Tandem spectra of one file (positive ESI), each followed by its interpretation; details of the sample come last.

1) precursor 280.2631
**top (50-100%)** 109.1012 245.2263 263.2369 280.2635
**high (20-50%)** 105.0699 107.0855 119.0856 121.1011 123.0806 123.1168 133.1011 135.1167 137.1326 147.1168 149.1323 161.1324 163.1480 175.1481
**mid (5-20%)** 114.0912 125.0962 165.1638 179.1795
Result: A weak lead: FA 18:2 amide, C18H33NO, [M+H]+. RT = 6.2 min.
Peak formulas, by exact mass: m/z 105.0699 C8H9+ loss of C10H25NO; m/z 107.0855 C8H11+ loss of C10H23NO; m/z 109.1012 C8H13+ loss of C10H21NO; m/z 114.0912 C6H12NO+ loss of C12H22; m/z 119.0856 C9H11+ loss of C9H23NO; m/z 121.1011 C9H13+ loss of C9H21NO; m/z 123.0806 C8H11O+ loss of C10H23N; m/z 123.1168 C9H15+ loss of C9H19NO; m/z 125.0962 C8H13O+ loss of C10H21N; m/z 133.1011 C10H13+ loss of C8H21NO; m/z 135.1167 C10H15+ loss of C8H19NO; m/z 137.1326 C10H17+ loss of C8H17NO; m/z 147.1168 C11H15+ loss of C7H19NO; m/z 149.1323 C11H17+ loss of C7H17NO; m/z 163.1480 C12H19+ loss of C6H15NO; m/z 165.1638 C12H21+ loss of C6H13NO; m/z 179.1795 C13H23+ loss of C5H11NO; m/z 245.2263 C18H29+ loss of H2O + NH3; m/z 263.2369 C18H31O+ loss of NH3; m/z 280.2635 C18H34NO+ (precursor)

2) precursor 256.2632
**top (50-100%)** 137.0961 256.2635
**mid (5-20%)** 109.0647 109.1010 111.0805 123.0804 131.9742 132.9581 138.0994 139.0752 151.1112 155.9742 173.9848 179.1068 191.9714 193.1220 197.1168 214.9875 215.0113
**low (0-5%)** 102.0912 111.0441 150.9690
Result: Tentative formulas, best first: C16H34NO+ (35% of fragment height). RT = 8.2 min

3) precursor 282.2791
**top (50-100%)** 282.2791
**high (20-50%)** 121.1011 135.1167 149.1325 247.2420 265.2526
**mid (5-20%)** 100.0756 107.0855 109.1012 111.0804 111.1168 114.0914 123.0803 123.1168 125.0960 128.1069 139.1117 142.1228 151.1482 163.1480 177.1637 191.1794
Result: A weak lead: FA 18:1 amide, C18H35NO, [M+H]+. RT = 8.2 min.
Peak formulas, by exact mass: m/z 100.0756 C5H10NO+ loss of C13H26; m/z 107.0855 C8H11+ loss of C10H25NO; m/z 109.1012 C8H13+ loss of C10H23NO; m/z 111.0804 C7H11O+ loss of C11H25N; m/z 111.1168 C8H15+ loss of C10H21NO; m/z 114.0914 C6H12NO+ loss of C12H24; m/z 121.1011 C9H13+ loss of C9H23NO; m/z 123.0803 C8H11O+ loss of C10H25N; m/z 123.1168 C9H15+ loss of C9H21NO; m/z 125.0960 C8H13O+ loss of C10H23N; m/z 128.1069 C7H14NO+ loss of C11H22; m/z 135.1167 C10H15+ loss of C8H21NO; m/z 139.1117 C9H15O+ loss of C9H21N; m/z 142.1228 C8H16NO+ loss of C10H20; m/z 149.1325 C11H17+ loss of C7H19NO; m/z 151.1482 C11H19+ loss of C7H17NO; m/z 247.2420 C18H31+ loss of H2O + NH3; m/z 265.2526 C18H33O+ loss of NH3; m/z 282.2791 C18H36NO+ (precursor)

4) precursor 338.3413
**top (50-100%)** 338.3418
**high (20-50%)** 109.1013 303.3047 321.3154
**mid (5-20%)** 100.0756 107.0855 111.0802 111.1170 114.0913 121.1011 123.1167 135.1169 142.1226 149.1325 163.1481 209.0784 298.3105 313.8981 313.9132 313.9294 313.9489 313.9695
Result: A weak lead: FA 22:1 amide, C22H43NO, [M+H]+. RT = 8.5 min.
Peak formulas, by exact mass: m/z 100.0756 C5H10NO+; m/z 107.0855 C8H11+; m/z 109.1013 C8H13+; m/z 111.0802 C7H11O+; m/z 111.1170 C8H15+; m/z 114.0913 C6H12NO+; m/z 121.1011 C9H13+; m/z 123.1167 C9H15+; m/z 135.1169 C10H15+; m/z 142.1226 C8H16NO+ loss of C14H28; m/z 149.1325 C11H17+ loss of C11H27NO; m/z 163.1481 C12H19+ loss of C10H25NO; m/z 298.3105 C19H40NO+ loss of C3H4; m/z 303.3047 C22H39+ loss of H2O + NH3; m/z 321.3154 C22H41O+ loss of NH3; m/z 338.3418 C22H44NO+ (precursor)

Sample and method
Organism: Mus musculus
Mass spectrometer: Q Exactive
Extract: methanol-water (1:1), C18 fractions
Method: Q Exactive, C18 reverse phase, ESI positive, data-dependent MS/MS
Material: primary neuronal culture
Study: Mice neuronal culture C18-collected fractions
